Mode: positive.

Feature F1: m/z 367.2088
#1 '69.034','3' <C4H5O+>
#2 '89.060','4' <C4H9O2+>
#3 '91.887','4'
#4 '113.060','56' <C6H9O2+>
#5 '113.096','4' <C7H13O+>
#6 '165.127','3' <C11H17O+>
#7 '201.111','18' <C10H17O4+ (C8H15NaO2 lost)>
#8 '228.891','3'
#9 '251.126','8' <C12H20NaO4+ (C6H12O2 lost)>
#10 '291.156','4' <C15H24NaO4+ (C3H8O2 lost)>
#11 '309.168','10' <C15H26NaO5+ (C3H6O lost)>
#12 '319.350','4'
#13 '349.198','8' <C18H30NaO5+ (H2O lost)>
#14 '367.208','100' <C18H32NaO6+ precursor>
Annotation?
Ion formula probably C18H32NaO6+. A better scan would help confirm this. Confidence 0.74. Observed at 3.1 min.

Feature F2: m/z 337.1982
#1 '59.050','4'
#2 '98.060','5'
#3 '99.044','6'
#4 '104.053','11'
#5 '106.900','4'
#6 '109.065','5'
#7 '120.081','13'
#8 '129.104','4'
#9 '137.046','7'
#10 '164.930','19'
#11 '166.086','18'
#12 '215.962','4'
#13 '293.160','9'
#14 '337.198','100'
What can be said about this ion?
Small ions: 137.046 C5H5N4O+, 120.081 C8H10N+, 109.065 C7H9O+, 99.044 C5H7O2+, 98.060 C5H8NO+. Commonly read as 120.081 (phenylalanine immonium), though other structures fit. Observed at 3.2 min.

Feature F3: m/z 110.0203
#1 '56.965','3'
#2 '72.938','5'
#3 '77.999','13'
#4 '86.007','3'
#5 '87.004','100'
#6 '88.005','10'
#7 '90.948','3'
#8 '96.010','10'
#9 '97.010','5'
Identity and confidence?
Probably not a sample metabolite as such: magnesium adduct ion, MgC2H4N3O+. A better scan would help confirm this. Confidence 0.89. Observed at 3.2 min.

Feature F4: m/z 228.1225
#1 '105.034','27' <C7H5O+ benzoyl>
#2 '149.059','100' <C9H9O2+ (C2H9NO2 lost)>
#3 '150.063','12'
Identity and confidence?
[M+NH4]+ of C11H14O4, probably 2-(2-Hydroxyethoxy)ethyl benzoate, O=C(OCCOCCO)c1ccccc1. Class: Benzene and substituted derivatives. Confidence 0.82. Observed at 3.2 min.
Candidates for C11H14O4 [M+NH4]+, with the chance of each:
2-(2-Hydroxyethoxy)ethyl benzoate, O=C(OCCOCCO)c1ccccc1 0.82
other 0.18

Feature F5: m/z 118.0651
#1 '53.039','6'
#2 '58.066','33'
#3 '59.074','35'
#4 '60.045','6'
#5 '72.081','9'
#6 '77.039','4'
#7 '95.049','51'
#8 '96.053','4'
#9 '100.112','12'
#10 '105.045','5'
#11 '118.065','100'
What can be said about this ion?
Composition C8H8N+; not identified further. Observed at 3.2 min.

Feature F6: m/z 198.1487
#1 '67.055','33' <C5H7+ (C6H13NO2 lost)>
#2 '69.070','13' <C5H9+ (C6H11NO2 lost)>
#3 '79.055','34' <C6H7+ (C5H13NO2 lost)>
#4 '81.070','16' <C6H9+ (C5H11NO2 lost)>
#5 '93.070','35' <C7H9+ (C4H11NO2 lost)>
#6 '97.065','17' <C6H9O+ (C5H11NO lost)>
#7 '107.086','32' <C8H11+ (C3H9NO2 lost)>
#8 '121.101','17' <C9H13+ (C2H7NO2 lost)>
#9 '128.951','21'
#10 '135.117','100' <C10H15+ (CH5NO2 lost)>
#11 '136.120','12'
#12 '145.101','18' <C11H13+ (2 H2O + NH3 lost)>
#13 '163.111','20' <C11H15O+ (H2O + NH3 lost)>
#14 '181.122','24' <C11H17O2+ (NH3 lost)>
Which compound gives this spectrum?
Ion formula probably C11H20NO2+. Confidence 0.88. Observed at 3.3 min.

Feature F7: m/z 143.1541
#1 '55.055','7' <C4H7+ (C4H12N2 lost)>
#2 '72.081','21' <C4H10N+ (C4H9N lost)>
#3 '79.018','13'
#4 '84.960','39'
#5 '85.076','11' <C4H9N2+ (C4H10 lost)>
#6 '100.112','58' <C6H14N+ (C2H5N lost)>
#7 '102.970','6'
#8 '103.956','6'
#9 '114.115','100'
#10 '115.119','7'
#11 '120.024','20'
#12 '121.966','20'
#13 '122.019','9'
#14 '143.154','13' <C8H19N2+ precursor>
Which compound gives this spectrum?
C8H19N2+; most likely C8H18N2 as [M+H]+. No structure assigned. Confidence 0.73. Observed at 3.3 min.

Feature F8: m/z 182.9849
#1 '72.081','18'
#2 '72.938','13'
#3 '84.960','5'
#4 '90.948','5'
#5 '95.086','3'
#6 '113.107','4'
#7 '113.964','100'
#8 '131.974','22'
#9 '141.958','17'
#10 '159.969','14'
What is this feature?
Reads as inorganic or metal-containing ion. Confidence 0.80. Observed at 3.3 min.

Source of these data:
Organism or sample type: Homo sapiens
MS platform: Q Exactive
Study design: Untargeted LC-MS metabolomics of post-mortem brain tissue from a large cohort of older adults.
Sample: material: brain tissue
Study: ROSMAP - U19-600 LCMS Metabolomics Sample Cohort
Keywords: brain
Accession: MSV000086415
